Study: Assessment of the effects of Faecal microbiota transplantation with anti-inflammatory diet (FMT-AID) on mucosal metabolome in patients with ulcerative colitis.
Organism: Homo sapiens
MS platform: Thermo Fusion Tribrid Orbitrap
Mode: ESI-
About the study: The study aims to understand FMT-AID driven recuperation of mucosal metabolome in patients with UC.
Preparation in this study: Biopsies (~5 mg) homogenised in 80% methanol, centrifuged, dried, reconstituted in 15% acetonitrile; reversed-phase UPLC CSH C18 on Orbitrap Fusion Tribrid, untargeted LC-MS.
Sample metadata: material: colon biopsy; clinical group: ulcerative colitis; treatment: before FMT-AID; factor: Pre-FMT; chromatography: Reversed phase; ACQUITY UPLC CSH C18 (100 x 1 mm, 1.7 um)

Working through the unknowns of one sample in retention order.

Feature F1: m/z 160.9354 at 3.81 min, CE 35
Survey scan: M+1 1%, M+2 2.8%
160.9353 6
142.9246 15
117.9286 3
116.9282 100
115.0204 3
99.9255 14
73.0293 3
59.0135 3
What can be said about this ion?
Reads as inorganic or metal-containing ion.

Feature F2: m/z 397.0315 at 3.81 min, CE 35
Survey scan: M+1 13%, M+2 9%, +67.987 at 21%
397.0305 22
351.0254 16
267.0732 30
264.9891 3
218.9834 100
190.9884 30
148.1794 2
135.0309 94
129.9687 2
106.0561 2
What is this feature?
Mass differences fit CH2O2 to 351.0254.

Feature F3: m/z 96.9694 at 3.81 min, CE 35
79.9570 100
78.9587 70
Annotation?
Reads as inorganic or metal-containing ion. The spectrum may be mixed.

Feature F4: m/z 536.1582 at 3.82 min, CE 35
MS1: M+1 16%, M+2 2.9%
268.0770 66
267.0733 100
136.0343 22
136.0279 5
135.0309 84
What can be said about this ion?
Composition C20H23N8O10-; not identified further. What was isolated is the M+1 isotope of that ion.

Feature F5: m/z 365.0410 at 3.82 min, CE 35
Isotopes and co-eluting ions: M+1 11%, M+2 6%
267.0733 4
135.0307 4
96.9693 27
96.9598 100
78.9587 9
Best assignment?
Reads as inorganic or metal-containing ion.

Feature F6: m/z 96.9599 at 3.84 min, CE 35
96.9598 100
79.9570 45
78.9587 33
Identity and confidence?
Reads as inorganic or metal-containing ion.

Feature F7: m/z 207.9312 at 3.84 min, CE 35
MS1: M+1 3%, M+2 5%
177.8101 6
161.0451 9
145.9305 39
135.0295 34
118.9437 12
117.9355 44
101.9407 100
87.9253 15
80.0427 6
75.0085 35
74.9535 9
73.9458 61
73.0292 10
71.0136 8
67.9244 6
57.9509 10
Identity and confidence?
Reads as inorganic or metal-containing ion.

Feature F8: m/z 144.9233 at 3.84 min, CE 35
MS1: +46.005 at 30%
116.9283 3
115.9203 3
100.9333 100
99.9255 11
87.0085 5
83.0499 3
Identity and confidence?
Reads as inorganic or metal-containing ion.

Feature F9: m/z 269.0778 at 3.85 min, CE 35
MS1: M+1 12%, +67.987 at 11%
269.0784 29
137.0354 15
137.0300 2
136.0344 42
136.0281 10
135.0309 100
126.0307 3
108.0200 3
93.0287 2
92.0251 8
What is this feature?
Unassigned.

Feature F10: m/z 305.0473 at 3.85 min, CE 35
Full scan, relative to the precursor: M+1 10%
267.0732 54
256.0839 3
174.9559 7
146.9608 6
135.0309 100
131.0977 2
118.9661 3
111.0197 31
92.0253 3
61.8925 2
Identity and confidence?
Likely Inosine, O=c1nc[nH]c2c1ncn2C1OC(CO)C(O)C1O (C10H12N4O5, [M+Cl]-). Likely class: Purine nucleosides. What was isolated is the M+2 isotope of that ion.

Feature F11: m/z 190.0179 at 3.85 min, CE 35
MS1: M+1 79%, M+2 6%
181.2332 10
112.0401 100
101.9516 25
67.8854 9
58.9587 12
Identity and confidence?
Unknown.

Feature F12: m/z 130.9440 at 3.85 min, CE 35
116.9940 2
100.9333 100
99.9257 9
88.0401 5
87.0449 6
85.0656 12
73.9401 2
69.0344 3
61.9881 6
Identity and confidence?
Reads as inorganic or metal-containing ion.

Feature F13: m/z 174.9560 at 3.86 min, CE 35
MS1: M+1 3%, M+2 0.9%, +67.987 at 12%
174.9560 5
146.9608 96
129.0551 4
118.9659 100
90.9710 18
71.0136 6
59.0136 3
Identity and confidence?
Likely calcium adduct ion: CaC3H3O6-.

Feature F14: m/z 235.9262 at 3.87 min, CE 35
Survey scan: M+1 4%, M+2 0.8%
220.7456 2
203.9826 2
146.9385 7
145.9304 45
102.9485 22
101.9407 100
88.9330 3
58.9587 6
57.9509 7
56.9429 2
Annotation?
Reads as inorganic or metal-containing ion.

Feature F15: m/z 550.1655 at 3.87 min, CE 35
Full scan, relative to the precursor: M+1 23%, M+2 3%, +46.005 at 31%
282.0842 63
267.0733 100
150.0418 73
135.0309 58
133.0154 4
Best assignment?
Unassigned.

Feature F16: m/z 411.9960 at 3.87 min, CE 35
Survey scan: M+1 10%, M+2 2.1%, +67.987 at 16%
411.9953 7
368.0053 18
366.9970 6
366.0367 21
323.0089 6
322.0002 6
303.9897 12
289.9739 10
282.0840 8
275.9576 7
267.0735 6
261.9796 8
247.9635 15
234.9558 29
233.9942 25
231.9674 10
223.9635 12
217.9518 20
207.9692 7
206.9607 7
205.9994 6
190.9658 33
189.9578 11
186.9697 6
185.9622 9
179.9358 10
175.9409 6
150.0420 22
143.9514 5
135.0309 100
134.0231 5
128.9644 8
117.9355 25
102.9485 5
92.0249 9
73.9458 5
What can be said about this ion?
Mass differences fit CO2 to 368.0053.
